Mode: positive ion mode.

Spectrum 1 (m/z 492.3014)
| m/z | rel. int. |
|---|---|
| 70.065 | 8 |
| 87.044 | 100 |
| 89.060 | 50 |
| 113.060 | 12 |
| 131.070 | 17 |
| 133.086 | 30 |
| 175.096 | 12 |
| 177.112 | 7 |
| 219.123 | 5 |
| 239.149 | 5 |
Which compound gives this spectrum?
[M+NH4]+ of C20H42O12; a weak lead is OCCOCCOCCOCCOCCOOCCOCCOCCOCCOCCO or something close to it. Likely class: Organooxygen compounds. Retention time: 2.5 min.
Assigned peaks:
  87.044 C4H7O2+
  89.060 C4H9O2+
  113.060 C6H9O2+
  131.070 C6H11O3+
  175.096 C8H15O4+
  177.112 C8H17O4+
  219.123 C10H19O5+
  239.149 C10H23O6+
Possible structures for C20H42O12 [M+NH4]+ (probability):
  OCCOCCOCCOCCOCCOOCCOCCOCCOCCOCCO: 0.19
  none of these: 0.81

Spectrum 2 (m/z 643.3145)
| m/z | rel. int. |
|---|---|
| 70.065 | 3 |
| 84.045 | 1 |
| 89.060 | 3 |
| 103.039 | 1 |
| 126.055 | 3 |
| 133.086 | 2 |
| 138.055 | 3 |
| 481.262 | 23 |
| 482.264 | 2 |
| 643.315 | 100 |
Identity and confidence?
Neutral losses: C6H10O5 to 481.262. Fragments with one fitting formula: 138.055 C7H8NO2+, 126.055 C6H8NO2+, 89.060 C4H9O2+, 70.065 C4H8N+. Formula: undetermined. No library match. Retention time: 2.5 min.

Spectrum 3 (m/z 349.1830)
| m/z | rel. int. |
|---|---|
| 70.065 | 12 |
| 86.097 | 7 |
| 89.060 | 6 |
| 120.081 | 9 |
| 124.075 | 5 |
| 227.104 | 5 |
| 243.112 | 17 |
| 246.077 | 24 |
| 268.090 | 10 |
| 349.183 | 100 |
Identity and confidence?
Fragments with one fitting formula: 124.075 C7H10NO+, 120.081 C8H10N+, 89.060 C4H9O2+, 86.097 C5H12N+, 70.065 C4H8N+. Often a marker: 120.081 (phenylalanine immonium), 89.060 (polyethylene glycol unit), 86.097 (leucine or isoleucine immonium); isomers are possible. Formula: undetermined. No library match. Retention time: 2.5 min.

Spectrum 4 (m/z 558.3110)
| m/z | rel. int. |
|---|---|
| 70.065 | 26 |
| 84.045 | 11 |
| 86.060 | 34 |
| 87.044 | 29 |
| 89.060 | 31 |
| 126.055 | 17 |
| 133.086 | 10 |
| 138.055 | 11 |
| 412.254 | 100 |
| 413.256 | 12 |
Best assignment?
Neutral losses: C6H10O4 to 412.254. Fragments with one fitting formula: 138.055 C7H8NO2+, 126.055 C6H8NO2+, 89.060 C4H9O2+, 87.044 C4H7O2+, 86.060 C4H8NO+, 84.045 C4H6NO+, 70.065 C4H8N+. Often a marker: 89.060 (polyethylene glycol unit), 70.065 (proline immonium); isomers are possible. Formula: undetermined. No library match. Retention time: 2.5 min.

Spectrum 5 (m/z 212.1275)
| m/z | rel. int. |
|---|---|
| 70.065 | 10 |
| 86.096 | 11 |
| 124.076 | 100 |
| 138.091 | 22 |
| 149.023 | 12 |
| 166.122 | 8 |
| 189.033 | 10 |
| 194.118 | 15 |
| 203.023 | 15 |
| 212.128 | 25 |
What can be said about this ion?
The ion is C11H18NO3+. A better scan would help confirm this. Retention time: 2.5 min.
Assigned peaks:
  70.065 C4H8N+
  86.096 C5H12N+
  124.076 C7H10NO+
  138.091 C8H12NO+
  166.122 C10H16NO+
  194.118 C11H16NO2+
  212.128 C11H18NO3+ precursor

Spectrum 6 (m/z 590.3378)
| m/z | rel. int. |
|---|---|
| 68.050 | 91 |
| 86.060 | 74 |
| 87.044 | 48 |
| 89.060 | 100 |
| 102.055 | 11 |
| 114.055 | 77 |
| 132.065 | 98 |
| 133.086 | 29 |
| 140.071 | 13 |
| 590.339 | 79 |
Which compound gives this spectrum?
Tentative composition C25H52NO14+. This ion alone may not settle the call. Retention time: 2.5 min.
Assigned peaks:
  68.050 C4H6N+
  86.060 C4H8NO+
  87.044 C4H7O2+
  89.060 C4H9O2+
  102.055 C4H8NO2+
  114.055 C5H8NO2+
  132.065 C5H10NO3+
  140.071 C7H10NO2+
  590.339 C25H52NO14+ precursor

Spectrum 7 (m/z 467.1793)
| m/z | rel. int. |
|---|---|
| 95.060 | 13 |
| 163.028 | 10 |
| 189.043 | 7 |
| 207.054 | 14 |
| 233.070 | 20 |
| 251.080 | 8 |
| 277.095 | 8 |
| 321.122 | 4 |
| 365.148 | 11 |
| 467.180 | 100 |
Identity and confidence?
Tentative composition C23H28N2NaO7+. This ion alone may not settle the call. Retention time: 2.6 min.
Assigned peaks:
  95.060 C5H7N2+
  189.043 C11H6N2Na+
  251.080 C13H12N2NaO2+
  277.095 C15H14N2NaO2+
  321.122 C17H18N2NaO3+
  467.180 C23H28N2NaO7+ precursor

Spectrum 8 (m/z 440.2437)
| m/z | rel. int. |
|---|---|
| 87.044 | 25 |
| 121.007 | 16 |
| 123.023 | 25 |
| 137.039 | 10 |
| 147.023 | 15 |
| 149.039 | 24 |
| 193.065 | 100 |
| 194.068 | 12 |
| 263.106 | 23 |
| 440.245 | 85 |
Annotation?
Tentative composition C17H39NNaO10+. This ion alone may not settle the call. Retention time: 2.6 min.

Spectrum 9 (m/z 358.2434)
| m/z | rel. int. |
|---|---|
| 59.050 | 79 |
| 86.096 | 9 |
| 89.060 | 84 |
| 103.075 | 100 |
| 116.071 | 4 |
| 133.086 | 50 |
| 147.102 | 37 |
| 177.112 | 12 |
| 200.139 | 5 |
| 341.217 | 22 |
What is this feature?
[M+NH4]+ of C15H32O8, probably COCCOCCOCCOCCOCCOCCOCCO. Likely class: Organooxygen compounds. Retention time: 2.6 min.
Assigned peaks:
  59.050 C3H7O+
  89.060 C4H9O2+
  103.075 C5H11O2+
  147.102 C7H15O3+
  177.112 C8H17O4+
  341.217 C15H33O8+
Possible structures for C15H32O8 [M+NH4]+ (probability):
  COCCOCCOCCOCCOCCOCCOCCO: 0.79
  none of these: 0.21

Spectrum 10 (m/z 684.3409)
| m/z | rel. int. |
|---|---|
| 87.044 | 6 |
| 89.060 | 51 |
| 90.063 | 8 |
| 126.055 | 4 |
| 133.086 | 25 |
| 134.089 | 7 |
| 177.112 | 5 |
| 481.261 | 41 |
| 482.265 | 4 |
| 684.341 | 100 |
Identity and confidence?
Likely formula C28H55NO16 ([M+Na]+, ion C28H55NNaO16+). Likely class: Organooxygen compounds. This ion alone may not settle the call. Retention time: 2.6 min.
Assigned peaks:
  87.044 C4H7O2+
  89.060 C4H9O2+
  126.055 C6H8NO2+
  177.112 C8H17O4+
  481.261 C20H42NaO11+
  684.341 C28H55NNaO16+ precursor

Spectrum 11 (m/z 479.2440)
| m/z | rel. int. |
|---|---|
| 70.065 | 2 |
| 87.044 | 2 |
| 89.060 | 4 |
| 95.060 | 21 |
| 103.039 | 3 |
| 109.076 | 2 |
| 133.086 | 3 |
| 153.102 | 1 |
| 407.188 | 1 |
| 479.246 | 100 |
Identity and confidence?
Tentative composition C20H40NaO11+. This ion alone may not settle the call. Retention time: 2.6 min.

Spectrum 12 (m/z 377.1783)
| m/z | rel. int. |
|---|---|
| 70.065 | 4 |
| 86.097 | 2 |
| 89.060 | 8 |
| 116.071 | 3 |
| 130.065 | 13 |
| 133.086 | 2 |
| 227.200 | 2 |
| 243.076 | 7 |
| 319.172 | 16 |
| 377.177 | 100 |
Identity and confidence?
Fragments with one fitting formula: 130.065 C9H8N+, 116.071 C5H10NO2+, 89.060 C4H9O2+, 86.097 C5H12N+, 70.065 C4H8N+. Often a marker: 130.065 (indole methylene), 89.060 (polyethylene glycol unit), 70.065 (proline immonium); isomers are possible. Formula: undetermined. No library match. Retention time: 2.6 min.

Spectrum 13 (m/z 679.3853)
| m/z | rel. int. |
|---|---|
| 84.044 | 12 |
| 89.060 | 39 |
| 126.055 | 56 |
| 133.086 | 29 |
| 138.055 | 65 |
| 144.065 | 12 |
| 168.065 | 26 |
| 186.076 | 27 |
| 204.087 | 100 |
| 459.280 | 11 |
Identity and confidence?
Likely formula C28H55NO16 ([M+NH4]+, ion C28H59N2O16+). Likely class: Organooxygen compounds. Retention time: 2.6 min.
Assigned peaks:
  84.044 C4H6NO+
  89.060 C4H9O2+
  126.055 C6H8NO2+
  138.055 C7H8NO2+
  144.065 C6H10NO3+
  168.065 C8H10NO3+
  186.076 C8H12NO4+
  204.087 C8H14NO5+
  459.280 C20H43O11+
Possible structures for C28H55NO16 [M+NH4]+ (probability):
  CC(=O)NC1C(OCCOCCOCCOCCOCCOCCOCCOCCOCCOCCO)OC(CO)C(O)C1O (in silico): 0.15
  CC(=O)NCC1OC(OCCOCCOCCOCCOCCOCCOCCOCCOCCOCCO)C(O)C(O)C1O (in silico): 0.03
  none of these: 0.82

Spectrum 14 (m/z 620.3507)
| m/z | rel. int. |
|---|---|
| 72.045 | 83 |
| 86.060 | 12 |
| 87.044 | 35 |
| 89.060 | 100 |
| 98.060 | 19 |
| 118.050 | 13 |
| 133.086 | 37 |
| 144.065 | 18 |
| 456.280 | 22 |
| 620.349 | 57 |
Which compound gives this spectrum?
Fragments with one fitting formula: 144.065 C6H10NO3+, 118.050 C4H8NO3+, 98.060 C5H8NO+, 89.060 C4H9O2+, 87.044 C4H7O2+, 86.060 C4H8NO+, 72.045 C3H6NO+. Often a marker: 89.060 (polyethylene glycol unit); isomers are possible. Formula: undetermined. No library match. Retention time: 2.6 min.

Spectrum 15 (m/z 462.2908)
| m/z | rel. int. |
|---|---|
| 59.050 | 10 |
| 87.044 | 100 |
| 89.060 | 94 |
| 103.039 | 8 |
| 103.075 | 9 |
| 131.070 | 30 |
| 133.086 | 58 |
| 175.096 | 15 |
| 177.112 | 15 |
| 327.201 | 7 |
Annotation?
[M+NH4]+ of C19H40O11; a weak lead is OCCOCCOCCOCCOCCOCCOCCOCCOCCOCO or something close to it. Retention time: 2.6 min.
Assigned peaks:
  59.050 C3H7O+
  87.044 C4H7O2+
  89.060 C4H9O2+
  103.039 C4H7O3+
  103.075 C5H11O2+
  131.070 C6H11O3+
  175.096 C8H15O4+
  177.112 C8H17O4+
  327.201 C14H31O8+

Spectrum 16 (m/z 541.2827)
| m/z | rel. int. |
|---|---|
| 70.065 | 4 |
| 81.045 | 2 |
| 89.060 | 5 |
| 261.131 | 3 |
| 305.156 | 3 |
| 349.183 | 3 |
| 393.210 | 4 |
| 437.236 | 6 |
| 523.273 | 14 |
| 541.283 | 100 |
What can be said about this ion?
Neutral losses: H2O to 523.273. Fragments with one fitting formula: 89.060 C4H9O2+, 81.045 C4H5N2+, 70.065 C4H8N+. Often a marker: 89.060 (polyethylene glycol unit), 70.065 (proline immonium); isomers are possible. Formula: undetermined. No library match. Retention time: 2.7 min.

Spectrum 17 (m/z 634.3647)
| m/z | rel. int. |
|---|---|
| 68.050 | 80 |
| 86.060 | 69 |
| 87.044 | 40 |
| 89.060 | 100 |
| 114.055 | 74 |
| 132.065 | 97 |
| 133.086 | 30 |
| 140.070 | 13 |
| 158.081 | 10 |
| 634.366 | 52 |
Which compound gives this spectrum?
Formula candidates: C27H56NO15+ (98% of fragment height). If C27H56NO15+: fragments: 158.081 C7H12NO3+, 140.070 C7H10NO2+, 132.065 C5H10NO3+, 114.055 C5H8NO2+, 89.060 C4H9O2+, 87.044 C4H7O2+, 86.060 C4H8NO+, 68.050 C4H6N+. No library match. Retention time: 2.7 min.

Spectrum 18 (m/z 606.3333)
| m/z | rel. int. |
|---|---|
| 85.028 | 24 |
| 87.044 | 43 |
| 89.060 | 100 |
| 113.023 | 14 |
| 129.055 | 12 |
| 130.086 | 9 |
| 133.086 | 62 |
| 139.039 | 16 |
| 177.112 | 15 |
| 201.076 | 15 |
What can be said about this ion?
Tentative composition C25H52NO15+. Retention time: 2.7 min.
Assigned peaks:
  85.028 C4H5O2+
  87.044 C4H7O2+
  89.060 C4H9O2+
  113.023 C5H5O3+
  129.055 C6H9O3+
  139.039 C7H7O3+
  177.112 C8H17O4+
  201.076 C9H13O5+

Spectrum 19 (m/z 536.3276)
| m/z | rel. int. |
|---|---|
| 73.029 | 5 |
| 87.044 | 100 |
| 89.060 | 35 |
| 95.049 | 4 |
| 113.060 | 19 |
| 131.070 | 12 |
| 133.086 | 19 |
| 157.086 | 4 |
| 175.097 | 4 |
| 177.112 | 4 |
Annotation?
Likely formula C22H46O13 ([M+NH4]+, ion C22H50NO13+). Likely class: Organooxygen compounds. Retention time: 2.7 min.
Assigned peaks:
  73.029 C3H5O2+
  87.044 C4H7O2+
  89.060 C4H9O2+
  95.049 C6H7O+
  113.060 C6H9O2+
  131.070 C6H11O3+
  175.097 C8H15O4+
  177.112 C8H17O4+

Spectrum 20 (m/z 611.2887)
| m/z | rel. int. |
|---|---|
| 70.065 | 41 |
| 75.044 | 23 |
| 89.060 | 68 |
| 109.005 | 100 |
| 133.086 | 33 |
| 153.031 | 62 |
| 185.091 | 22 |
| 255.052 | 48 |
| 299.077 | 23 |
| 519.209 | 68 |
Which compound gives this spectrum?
Fragments with one fitting formula: 89.060 C4H9O2+, 75.044 C3H7O2+, 70.065 C4H8N+. Often a marker: 89.060 (polyethylene glycol unit), 70.065 (proline immonium); isomers are possible. Formula: undetermined. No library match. Retention time: 2.7 min.

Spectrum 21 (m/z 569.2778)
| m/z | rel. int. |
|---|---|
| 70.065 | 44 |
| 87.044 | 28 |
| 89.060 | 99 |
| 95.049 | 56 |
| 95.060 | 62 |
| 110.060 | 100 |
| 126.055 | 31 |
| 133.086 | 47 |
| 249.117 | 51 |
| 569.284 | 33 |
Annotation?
Fragments with one fitting formula: 126.055 C6H8NO2+, 110.060 C6H8NO+, 95.060 C5H7N2+, 95.049 C6H7O+, 89.060 C4H9O2+, 87.044 C4H7O2+, 70.065 C4H8N+. Often a marker: 89.060 (polyethylene glycol unit), 70.065 (proline immonium); isomers are possible. Formula: undetermined. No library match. Retention time: 2.7 min.

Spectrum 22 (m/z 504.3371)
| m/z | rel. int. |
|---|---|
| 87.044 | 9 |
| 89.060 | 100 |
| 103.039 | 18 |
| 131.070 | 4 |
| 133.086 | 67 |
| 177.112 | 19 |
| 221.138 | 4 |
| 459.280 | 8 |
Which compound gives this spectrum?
[M+NH4]+ of C22H46O11; best candidate, uncertain: CCOCCOCCOCCOCCOCCOCCOCCOCCOCCOCCO. Likely class: Organooxygen compounds. Retention time: 2.7 min.
Assigned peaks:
  87.044 C4H7O2+
  89.060 C4H9O2+
  103.039 C4H7O3+
  177.112 C8H17O4+
  459.280 C20H43O11+
Possible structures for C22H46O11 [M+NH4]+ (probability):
  CCOCCOCCOCCOCCOCCOCCOCCOCCOCCOCCO: 0.63
  OCCOCCOCCOCCOCCCCOCCOCCOCCOCCOCCO: 0.03
  none of these: 0.34

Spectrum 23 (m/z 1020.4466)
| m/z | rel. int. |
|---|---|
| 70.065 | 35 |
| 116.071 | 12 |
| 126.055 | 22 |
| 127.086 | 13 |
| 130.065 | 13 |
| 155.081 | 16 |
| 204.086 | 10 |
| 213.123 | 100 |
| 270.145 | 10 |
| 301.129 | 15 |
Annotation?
Tentative composition C45H66N9O18+. Retention time: 2.7 min.
Assigned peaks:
  70.065 C4H8N+
  116.071 C5H10NO2+
  126.055 C6H8NO2+
  127.086 C6H11N2O+
  130.065 C9H8N+
  155.081 C7H11N2O2+
  204.086 C8H14NO5+
  213.123 C10H17N2O3+

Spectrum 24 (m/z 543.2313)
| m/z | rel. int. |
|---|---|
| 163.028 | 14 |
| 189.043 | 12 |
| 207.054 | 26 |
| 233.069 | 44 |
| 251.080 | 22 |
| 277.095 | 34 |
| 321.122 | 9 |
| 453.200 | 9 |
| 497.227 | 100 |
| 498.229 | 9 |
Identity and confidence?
Tentative composition C26H36N2NaO9+. This ion alone may not settle the call. Retention time: 2.7 min.
Assigned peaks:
  233.069 C13H10N2NaO+
  251.080 C13H12N2NaO2+
  277.095 C15H14N2NaO2+
  321.122 C17H18N2NaO3+
  497.227 C25H34N2NaO7+

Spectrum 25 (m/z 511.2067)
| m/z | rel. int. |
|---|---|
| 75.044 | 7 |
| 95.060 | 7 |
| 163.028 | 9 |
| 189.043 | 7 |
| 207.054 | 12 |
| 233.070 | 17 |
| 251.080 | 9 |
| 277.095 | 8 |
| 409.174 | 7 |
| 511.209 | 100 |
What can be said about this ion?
Fragments with one fitting formula: 95.060 C5H7N2+, 75.044 C3H7O2+. Formula: undetermined. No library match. Retention time: 2.7 min.

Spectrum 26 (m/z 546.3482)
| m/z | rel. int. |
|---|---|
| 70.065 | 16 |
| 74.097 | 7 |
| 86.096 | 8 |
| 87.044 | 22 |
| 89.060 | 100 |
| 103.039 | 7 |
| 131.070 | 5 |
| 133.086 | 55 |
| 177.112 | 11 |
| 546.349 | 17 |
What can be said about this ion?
Likely formula C24H48O12 ([M+NH4]+, ion C24H52NO12+). Retention time: 2.7 min.
Assigned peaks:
  87.044 C4H7O2+
  89.060 C4H9O2+
  103.039 C4H7O3+
  131.070 C6H11O3+
  177.112 C8H17O4+
  546.349 C24H52NO12+ precursor
Possible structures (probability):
  C=COCCOCCOCCOCCOCCOCCOCCOCCOCCOCCOCCO as [M+NH4]+: 0.28
  NCCOCCOCCOCCOCCOCCOCCOCCOCCOCCOCCOCCO as [M+H]+: 0.19
  CCOCCOCCOCCOCCOCCOCCOCCOCCOCCOCCOC(C)=O as [M+NH4]+: 0.08
  OCCOCCOCCOCCOCCOCCNCCOCCOCCOCCOCCOCCO as [M+H]+: 0.04
  none of these: 0.41

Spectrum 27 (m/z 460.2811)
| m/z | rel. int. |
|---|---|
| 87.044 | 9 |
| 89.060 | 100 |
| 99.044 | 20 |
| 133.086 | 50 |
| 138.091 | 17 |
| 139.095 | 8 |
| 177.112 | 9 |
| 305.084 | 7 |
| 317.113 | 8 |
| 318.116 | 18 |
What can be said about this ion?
[M+H]+ of C20H42O11; best candidate, uncertain: decaethylene glycol, OCCOCCOCCOCCOCCOCCOCCOCCOCCOCCO. What was isolated is the M+1 isotope of that ion. Retention time: 2.7 min.

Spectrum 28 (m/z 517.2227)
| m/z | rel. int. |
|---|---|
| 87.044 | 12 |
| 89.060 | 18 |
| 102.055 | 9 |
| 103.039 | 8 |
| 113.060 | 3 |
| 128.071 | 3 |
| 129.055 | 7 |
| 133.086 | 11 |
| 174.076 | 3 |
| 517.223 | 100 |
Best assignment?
Formula candidates: C19H37N2O14+ (98% of fragment height). The first would be C19H36N2O14 as [M+H]+. If C19H37N2O14+: main product ions: 174.076 C7H12NO4+, 129.055 C6H9O3+, 128.071 C6H10NO2+, 113.060 C6H9O2+, 103.039 C4H7O3+, 102.055 C4H8NO2+, 89.060 C4H9O2+, 87.044 C4H7O2+. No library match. Retention time: 2.8 min.

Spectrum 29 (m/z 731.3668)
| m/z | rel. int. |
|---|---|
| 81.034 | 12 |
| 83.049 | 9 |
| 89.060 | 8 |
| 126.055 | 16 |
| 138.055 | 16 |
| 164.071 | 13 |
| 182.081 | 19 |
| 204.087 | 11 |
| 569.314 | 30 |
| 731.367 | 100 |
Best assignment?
Neutral losses: C6H10O5 to 569.314. Fragments with one fitting formula: 138.055 C7H8NO2+, 126.055 C6H8NO2+, 89.060 C4H9O2+, 83.049 C5H7O+, 81.034 C5H5O+. Often a marker: 89.060 (polyethylene glycol unit); isomers are possible. Formula: undetermined. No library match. Retention time: 2.8 min.

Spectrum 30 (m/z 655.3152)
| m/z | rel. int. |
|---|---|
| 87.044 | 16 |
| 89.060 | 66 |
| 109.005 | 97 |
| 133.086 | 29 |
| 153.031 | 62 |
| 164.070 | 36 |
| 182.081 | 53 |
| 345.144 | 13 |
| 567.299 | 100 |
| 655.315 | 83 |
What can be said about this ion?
Tentative composition C37H43N4O7+. This spectrum alone may not be enough to confirm it. Retention time: 2.8 min.
Assigned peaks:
  87.044 C4H7O2+
  164.070 C9H10NO2+
  182.081 C9H12NO3+
  345.144 C18H21N2O5+
  655.315 C37H43N4O7+ precursor

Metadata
Species: Homo sapiens
Mass spectrometer: Q Exactive
Study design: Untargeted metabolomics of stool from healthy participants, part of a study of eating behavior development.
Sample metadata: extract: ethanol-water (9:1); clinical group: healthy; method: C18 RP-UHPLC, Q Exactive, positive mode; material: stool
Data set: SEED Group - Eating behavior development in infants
Keywords: Metabolomics
